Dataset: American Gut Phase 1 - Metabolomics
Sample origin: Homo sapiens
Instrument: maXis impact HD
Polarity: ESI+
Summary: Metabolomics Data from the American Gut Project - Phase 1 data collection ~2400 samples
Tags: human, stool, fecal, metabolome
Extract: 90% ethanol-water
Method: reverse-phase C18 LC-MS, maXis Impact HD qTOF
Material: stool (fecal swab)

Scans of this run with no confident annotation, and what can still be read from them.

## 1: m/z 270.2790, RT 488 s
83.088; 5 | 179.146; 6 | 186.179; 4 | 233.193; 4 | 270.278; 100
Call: Tentative composition C17H36NO+.

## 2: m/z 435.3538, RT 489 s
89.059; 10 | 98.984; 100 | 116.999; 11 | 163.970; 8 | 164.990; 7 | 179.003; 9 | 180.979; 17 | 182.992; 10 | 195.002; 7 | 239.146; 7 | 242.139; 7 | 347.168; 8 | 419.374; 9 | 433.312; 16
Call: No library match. No confident formula. Small ions: 89.059 C4H9O2+.

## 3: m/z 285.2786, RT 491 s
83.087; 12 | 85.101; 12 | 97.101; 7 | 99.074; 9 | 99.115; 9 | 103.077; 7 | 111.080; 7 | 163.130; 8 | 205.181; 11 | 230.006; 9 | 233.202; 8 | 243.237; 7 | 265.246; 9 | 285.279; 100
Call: C18H37O2+; most likely C18H36O2 as [M+H]+. No structure assigned.

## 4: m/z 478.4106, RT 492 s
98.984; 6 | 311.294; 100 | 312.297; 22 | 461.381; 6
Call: The ion is C26H56NO6+. Much of the strong signal is not assigned to this ion.

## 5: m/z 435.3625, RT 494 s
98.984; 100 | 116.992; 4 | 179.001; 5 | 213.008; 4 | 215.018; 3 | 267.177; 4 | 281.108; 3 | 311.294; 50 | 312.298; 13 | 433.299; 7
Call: C24H52O4P+; most likely C24H51O4P as [M+H]+. No structure assigned. A better scan would help confirm this. (p = 0.72).
Chance of each structure for C24H51O4P [M+H]+: Tris(2-ethylhexyl)phosphate, CCCCC(CC)COP(=O)(OCC(CC)CCCC)OCC(CC)CCCC, p=0.30; dodecyl dihexyl phosphate, CCCCCCCCCCCCOP(=O)(OCCCCCC)OCCCCCC, p=0.06; trioctyl phosphate, CCCCCCCCOP(=O)(OCCCCCCCC)OCCCCCCCC, p=0.04; none of these, p=0.60
Peak assignments: 98.984 = H4O4P+

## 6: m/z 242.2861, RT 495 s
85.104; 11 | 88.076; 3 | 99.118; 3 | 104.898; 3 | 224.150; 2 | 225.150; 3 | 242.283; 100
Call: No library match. No confident formula. Small ions: 99.118 C7H15+.

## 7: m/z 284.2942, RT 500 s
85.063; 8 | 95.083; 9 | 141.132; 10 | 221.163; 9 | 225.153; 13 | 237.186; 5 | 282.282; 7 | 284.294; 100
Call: Tentative composition C18H38NO+.

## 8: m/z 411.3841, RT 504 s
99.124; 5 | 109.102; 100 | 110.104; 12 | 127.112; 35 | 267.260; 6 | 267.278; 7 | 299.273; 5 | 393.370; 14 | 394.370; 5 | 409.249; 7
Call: C26H51O3+; most likely C26H50O3 as [M+H]+. No structure assigned. A better scan would help confirm this. (p = 0.77).
Chance of each structure for C26H50O3 [M+H]+: 4-(oxolan-2-yl)butan-2-yl octadecanoate, CCCCCCCCCCCCCCCCCC(=O)OC(C)CCC1CCCO1, p=0.14; none of these, p=0.86
Peak assignments: 393.370 = C26H49O2+; 127.112 = C8H15O+; 109.102 = C8H13+

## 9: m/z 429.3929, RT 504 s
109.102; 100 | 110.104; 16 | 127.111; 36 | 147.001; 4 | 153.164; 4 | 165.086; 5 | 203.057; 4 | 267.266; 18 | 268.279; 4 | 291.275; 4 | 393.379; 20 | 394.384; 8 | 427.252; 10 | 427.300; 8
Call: The ion is C26H53O4+. A better scan would help confirm this. (p = 0.91).
Peak assignments: 267.266 = C18H35O+; 153.164 = C11H21+; 127.111 = C8H15O+; 109.102 = C8H13+

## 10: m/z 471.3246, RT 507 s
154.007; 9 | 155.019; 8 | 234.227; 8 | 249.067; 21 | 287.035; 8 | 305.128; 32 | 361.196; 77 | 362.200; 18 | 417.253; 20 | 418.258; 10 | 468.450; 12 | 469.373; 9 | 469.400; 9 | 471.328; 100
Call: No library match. No confident formula.

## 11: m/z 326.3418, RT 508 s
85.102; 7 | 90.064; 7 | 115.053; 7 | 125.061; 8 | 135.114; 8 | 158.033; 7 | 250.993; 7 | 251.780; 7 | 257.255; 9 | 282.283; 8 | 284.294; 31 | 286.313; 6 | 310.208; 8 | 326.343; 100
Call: Tentative composition C21H44NO+.

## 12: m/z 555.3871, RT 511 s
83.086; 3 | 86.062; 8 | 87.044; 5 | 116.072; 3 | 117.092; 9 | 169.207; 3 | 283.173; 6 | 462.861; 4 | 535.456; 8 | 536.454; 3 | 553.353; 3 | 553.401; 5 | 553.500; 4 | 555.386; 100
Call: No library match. No confident formula. Small ions: 87.044 C4H7O2+, 83.086 C6H11+.

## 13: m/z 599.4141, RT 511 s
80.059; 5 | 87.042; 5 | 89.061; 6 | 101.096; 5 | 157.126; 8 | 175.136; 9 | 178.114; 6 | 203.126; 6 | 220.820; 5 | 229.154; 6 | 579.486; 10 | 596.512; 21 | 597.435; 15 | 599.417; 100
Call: Tentative composition C33H59O9+. A better scan would help confirm this.

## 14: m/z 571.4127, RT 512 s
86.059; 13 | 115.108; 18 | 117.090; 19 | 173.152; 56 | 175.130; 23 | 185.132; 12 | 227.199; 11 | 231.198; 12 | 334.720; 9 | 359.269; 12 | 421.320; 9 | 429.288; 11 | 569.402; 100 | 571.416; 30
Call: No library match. No confident formula. Small ions: 86.059 C4H8NO+.

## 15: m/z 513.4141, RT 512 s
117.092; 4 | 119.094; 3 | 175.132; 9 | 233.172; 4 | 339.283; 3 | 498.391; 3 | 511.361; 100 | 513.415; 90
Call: Tentative composition C28H58NaO6+. Another ion of the same compound would help confirm this.
